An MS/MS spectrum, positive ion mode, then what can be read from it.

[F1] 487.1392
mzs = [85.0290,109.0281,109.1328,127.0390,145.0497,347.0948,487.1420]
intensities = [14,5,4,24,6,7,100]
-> Small ions: 85.0290 C4H5O2+. Candidate ion formulas, none certain: C20H27N2O10S+, score 0.35. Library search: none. RT 0.4 min.

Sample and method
Organism listed for the study: Homo sapiens
Mass spectrometer: Q Exactive
Sample: method: C18 reverse phase, ESI positive, Q Exactive; extract: methanol-water (1:1)
Data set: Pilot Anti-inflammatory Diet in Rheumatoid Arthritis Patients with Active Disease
